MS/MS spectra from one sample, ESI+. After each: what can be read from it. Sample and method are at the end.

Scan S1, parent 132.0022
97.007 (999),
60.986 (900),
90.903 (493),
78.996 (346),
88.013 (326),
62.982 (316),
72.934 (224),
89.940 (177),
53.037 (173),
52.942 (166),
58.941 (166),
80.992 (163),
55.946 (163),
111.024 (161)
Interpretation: Reads as inorganic or metal-containing ion. This scan alone may not settle the call. (p = 0.78). Retention time: 75 s.

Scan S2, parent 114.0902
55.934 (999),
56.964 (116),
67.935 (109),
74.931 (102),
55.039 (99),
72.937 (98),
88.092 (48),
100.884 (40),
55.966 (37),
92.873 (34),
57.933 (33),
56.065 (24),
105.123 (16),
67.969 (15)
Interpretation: Reads as inorganic or metal-containing ion. (p = 0.80). Retention time: 81 s.

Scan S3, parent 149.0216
65.039 (999) C5H5+ (loss of C3O3),
77.037 (215),
121.027 (204) C7H5O2+ (loss of CO),
80.024 (202) C5H4O+•,
111.042 (196),
73.048 (194),
79.957 (138),
93.033 (108) C6H5O+ (loss of C2O2),
123.028 (105),
105.032 (104) C7H5O+ (loss of CO2),
102.941 (103),
122.102 (102),
79.004 (102),
112.953 (102)
Interpretation: Best ion formula, uncertain: C8H5O3+. (p = 0.85). Retention time: 82 s.

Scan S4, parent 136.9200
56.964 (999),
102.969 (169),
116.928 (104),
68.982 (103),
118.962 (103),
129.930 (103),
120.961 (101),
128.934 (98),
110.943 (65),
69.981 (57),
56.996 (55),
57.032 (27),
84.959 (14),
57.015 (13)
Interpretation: Reads as inorganic or metal-containing ion. This scan alone may not settle the call. (p = 0.78). Retention time: 94 s.

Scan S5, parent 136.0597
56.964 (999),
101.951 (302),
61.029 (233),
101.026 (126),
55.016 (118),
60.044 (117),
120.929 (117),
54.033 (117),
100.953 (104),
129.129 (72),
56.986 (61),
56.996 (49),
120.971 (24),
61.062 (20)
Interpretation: Best ion formula, uncertain: C4H10NO4+. Much of the strong signal is not assigned to this ion. Retention time: 96 s.

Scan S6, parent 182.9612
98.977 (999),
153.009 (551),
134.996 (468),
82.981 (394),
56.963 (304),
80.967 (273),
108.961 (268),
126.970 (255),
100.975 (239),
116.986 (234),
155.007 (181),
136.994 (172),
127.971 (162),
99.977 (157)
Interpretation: Reads as inorganic or metal-containing ion. This scan alone may not settle the call. (p = 0.76). Retention time: 104 s.

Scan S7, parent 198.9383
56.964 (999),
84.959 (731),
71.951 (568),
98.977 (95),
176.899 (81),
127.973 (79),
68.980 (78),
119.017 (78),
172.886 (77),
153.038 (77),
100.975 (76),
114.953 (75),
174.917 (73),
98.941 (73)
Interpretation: Reads as inorganic or metal-containing ion. (p = 0.80). Retention time: 111 s.

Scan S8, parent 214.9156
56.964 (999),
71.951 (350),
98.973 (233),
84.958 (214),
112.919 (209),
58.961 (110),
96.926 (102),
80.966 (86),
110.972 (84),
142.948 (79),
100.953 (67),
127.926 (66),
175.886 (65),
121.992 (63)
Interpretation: Reads as inorganic or metal-containing ion. This scan alone may not settle the call. (p = 0.78). Retention time: 114 s.

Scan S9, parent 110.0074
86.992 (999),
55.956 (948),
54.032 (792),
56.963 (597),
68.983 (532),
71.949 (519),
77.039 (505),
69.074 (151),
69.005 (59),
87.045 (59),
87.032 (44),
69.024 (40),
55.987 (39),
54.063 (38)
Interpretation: Reads as inorganic or metal-containing ion. This scan alone may not settle the call. (p = 0.76). Retention time: 114 s.

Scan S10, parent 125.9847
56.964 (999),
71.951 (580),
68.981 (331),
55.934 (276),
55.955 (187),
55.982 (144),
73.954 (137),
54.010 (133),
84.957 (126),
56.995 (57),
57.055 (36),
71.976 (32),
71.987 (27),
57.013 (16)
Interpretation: Reads as inorganic or metal-containing ion. (p = 0.80). Retention time: 119 s.

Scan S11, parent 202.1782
102.091 (999) C5H12NO+,
62.060 (409) C2H8NO+,
202.176 (298) C11H24NO2+ precursor,
69.033 (110) C4H5O+,
179.969 (110),
192.977 (108),
55.053 (107) C4H7+,
96.042 (106),
190.898 (105),
81.069 (102) C6H9+,
89.941 (102),
198.963 (101),
82.013 (101),
57.071 (100)
Interpretation: [M+H]+ of C11H23NO2, probably 4-Hydroxy-1-(2-hydroxyethyl)-2,2,6,6-tetramethylpiperidine, CC1(C)CC(O)CC(C)(C)N1CCO. (p = 0.83). Retention time: 132 s.
Ranked candidates for C11H23NO2 [M+H]+: 4-Hydroxy-1-(2-hydroxyethyl)-2,2,6,6-tetramethylpiperidine, CC1(C)CC(O)CC(C)(C)N1CCO 0.83; none of these 0.17

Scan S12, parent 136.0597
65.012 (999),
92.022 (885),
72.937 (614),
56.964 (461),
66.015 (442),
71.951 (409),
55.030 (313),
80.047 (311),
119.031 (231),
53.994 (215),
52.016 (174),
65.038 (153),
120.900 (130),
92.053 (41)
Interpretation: Best ion formula, uncertain: C4H10NO4+. This scan alone may not settle the call. Much of the strong signal is not assigned to this ion. Retention time: 142 s.

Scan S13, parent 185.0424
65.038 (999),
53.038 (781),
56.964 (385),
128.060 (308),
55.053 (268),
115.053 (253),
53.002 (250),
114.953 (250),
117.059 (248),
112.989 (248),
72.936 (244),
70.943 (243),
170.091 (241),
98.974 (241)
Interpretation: Ion C8H9O5+, likely [M+H]+ of C8H8O5; structure open. Much of the strong signal is not assigned to this ion. Retention time: 143 s.

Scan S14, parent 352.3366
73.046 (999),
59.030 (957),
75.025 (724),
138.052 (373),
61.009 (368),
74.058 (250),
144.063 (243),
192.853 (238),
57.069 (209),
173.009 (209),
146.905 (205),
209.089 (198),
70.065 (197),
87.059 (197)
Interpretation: Fragments with one fitting formula: 74.058 C3H8NO+, 70.065 C4H8N+, 57.069 C4H9+. Retention time: 156 s.

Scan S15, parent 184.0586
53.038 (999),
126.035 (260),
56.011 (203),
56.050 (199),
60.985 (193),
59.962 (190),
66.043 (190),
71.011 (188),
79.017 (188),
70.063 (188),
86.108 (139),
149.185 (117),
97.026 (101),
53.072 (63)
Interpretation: Best ion formula, uncertain: C8H10NO4+. This scan alone may not settle the call. Much of the strong signal is not assigned to this ion. Retention time: 162 s.

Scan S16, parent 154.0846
136.074 (999) C8H10NO+ (loss of H2O),
108.080 (846) C7H10N+ (loss of CH2O2),
136.897 (206),
154.084 (145) C8H12NO2+ precursor,
138.897 (144),
137.078 (81),
97.027 (75) C5H5O2+ (loss of C3H7N),
91.052 (75),
114.055 (74),
93.047 (72),
107.046 (72),
109.080 (72),
70.063 (68),
103.052 (60)
Interpretation: Best ion formula, uncertain: C8H12NO2+. (p = 0.79). Retention time: 169 s.

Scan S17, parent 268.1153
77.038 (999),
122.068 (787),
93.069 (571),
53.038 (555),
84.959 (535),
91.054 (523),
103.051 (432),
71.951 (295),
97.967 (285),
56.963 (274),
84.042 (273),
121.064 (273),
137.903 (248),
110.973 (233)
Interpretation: Ion C13H18NO5+, likely [M+H]+ of C13H17NO5; structure open. Much of the strong signal is not assigned to this ion. Retention time: 178 s.

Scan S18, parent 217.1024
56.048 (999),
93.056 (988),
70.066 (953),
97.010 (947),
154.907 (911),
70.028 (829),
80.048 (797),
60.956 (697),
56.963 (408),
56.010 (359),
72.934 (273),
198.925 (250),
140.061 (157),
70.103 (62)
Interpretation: Unassigned. Retention time: 187 s.

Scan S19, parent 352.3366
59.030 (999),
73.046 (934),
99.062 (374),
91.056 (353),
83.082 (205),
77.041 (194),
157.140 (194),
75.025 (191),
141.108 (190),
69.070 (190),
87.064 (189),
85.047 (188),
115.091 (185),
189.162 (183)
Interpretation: Fragments with one fitting formula: 69.070 C5H9+. Retention time: 189 s.

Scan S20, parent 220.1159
67.054 (999) C5H7+,
79.053 (619) C6H7+,
70.027 (481) C3H4NO+,
85.065 (395) C5H9O+,
70.066 (357),
72.045 (347) C3H6NO+,
59.048 (324) C3H7O+,
207.865 (322),
55.054 (322) C4H7+,
56.014 (316) C2H2NO+,
105.068 (316) C8H9+,
57.070 (312) C4H9+,
131.051 (281),
112.920 (141)
Interpretation: [M+H]+ of C9H17NO5, probably pantothenic acid, CC(C)(CO)C(O)C(=O)NCCC(=O)O. (p = 0.80). Retention time: 192 s.
Ranked candidates for C9H17NO5 [M+H]+: pantothenic acid, CC(C)(CO)C(O)C(=O)NCCC(=O)O 0.80; 3-[(2,4-dihydroxy-4-methylpentanoyl)amino]propanoic acid, CC(C)(O)CC(O)C(=O)NCCC(=O)O 0.07; none of these 0.13

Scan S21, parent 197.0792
66.045 (999),
96.943 (337),
81.070 (328) C6H9+,
51.022 (326) C4H3+,
186.967 (309),
97.029 (306),
93.068 (305) C7H9+,
122.036 (304) C7H6O2+•,
103.056 (300),
184.115 (300),
67.052 (198),
87.011 (125),
103.098 (49),
66.080 (41)
Interpretation: Best ion formula, uncertain: C10H13O4+. (p = 0.89). Retention time: 207 s.
Ranked candidates for C10H12O4 [M+H]+: Methyl 3,5-dimethoxybenzoate, COC(=O)c1cc(OC)cc(OC)c1 0.14; (5-oxo-4-oxatricyclo[4.2.1.03,7]nonan-2-yl) acetate, CC(=O)OC1C2CC3C(=O)OC1C3C2 0.05; (2-hydroxy-5-methoxyphenyl)methyl acetate, COc1ccc(O)c(COC(C)=O)c1 0.03; none of these 0.78

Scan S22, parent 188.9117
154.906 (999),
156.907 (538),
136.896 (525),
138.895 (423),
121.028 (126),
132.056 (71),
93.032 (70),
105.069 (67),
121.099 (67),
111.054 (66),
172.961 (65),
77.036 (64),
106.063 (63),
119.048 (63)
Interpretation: Reads as inorganic or metal-containing ion. (p = 0.80). Retention time: 219 s.

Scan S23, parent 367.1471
127.039 (999),
230.080 (953) C13H12NO3+,
88.075 (663) C4H10NO+,
85.028 (639) C4H5O2+,
145.049 (550) C6H9O4+,
350.120 (534) C17H20NO7+ (loss of NH3),
188.067 (459),
350.136 (407),
86.033 (361),
170.061 (360),
289.048 (359),
149.129 (356),
60.045 (351) C2H6NO+,
144.076 (350)
Interpretation: Ion C17H23N2O7+, likely [M+H]+ of C17H22N2O7; structure open. This scan alone may not settle the call. (p = 0.75). Retention time: 231 s.

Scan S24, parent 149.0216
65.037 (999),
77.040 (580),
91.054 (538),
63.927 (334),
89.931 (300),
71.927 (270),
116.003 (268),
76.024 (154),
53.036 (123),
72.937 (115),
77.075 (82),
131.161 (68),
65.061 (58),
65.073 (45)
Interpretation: Best ion formula, uncertain: C8H5O3+. This scan alone may not settle the call. Much of the strong signal is not assigned to this ion. Retention time: 235 s.

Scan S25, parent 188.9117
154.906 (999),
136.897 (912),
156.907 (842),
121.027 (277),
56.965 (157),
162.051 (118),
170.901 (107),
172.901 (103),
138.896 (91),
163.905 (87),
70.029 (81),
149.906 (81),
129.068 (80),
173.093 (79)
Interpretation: Reads as inorganic or metal-containing ion. (p = 0.80). Retention time: 241 s.

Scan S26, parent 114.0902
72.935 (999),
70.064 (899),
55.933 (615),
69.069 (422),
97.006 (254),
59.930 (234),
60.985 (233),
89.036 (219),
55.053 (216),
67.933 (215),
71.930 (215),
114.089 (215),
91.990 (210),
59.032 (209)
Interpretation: Ion C6H12NO+, likely [M+H]+ of C6H11NO; structure open. Much of the strong signal is not assigned to this ion. Retention time: 246 s.

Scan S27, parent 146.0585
128.048 (999) C9H6N+ (loss of H2O),
65.037 (623) C5H5+ (loss of C4H3NO),
84.080 (295),
53.039 (294) C4H5+ (loss of C5H3NO),
121.025 (225),
118.064 (208) C8H8N+ (loss of CO),
118.961 (161),
59.006 (157),
55.934 (152),
65.004 (146),
107.072 (146),
78.045 (145) C6H6+•,
102.911 (144),
102.014 (143)
Interpretation: Best ion formula, uncertain: C9H8NO+. (p = 0.85). Retention time: 253 s.

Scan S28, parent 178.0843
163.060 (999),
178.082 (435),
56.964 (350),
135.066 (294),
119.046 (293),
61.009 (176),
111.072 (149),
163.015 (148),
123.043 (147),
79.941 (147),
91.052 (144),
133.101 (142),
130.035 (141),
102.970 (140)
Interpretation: Ion C10H12NO2+, likely [M+H]+ of C10H11NO2; structure open. Much of the strong signal is not assigned to this ion. Retention time: 262 s.

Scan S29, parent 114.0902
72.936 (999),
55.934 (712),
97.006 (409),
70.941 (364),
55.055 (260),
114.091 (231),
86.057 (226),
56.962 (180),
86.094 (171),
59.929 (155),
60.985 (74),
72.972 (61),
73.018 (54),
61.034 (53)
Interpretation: Best ion formula, uncertain: C6H12NO+. Much of the strong signal is not assigned to this ion. Retention time: 282 s.

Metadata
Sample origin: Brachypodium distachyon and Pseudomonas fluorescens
MS platform: 6520 Quadrupole Time-of-Flight LC/MS
Material: plant growth solution
Strain: Bd21 and SBW25
Title: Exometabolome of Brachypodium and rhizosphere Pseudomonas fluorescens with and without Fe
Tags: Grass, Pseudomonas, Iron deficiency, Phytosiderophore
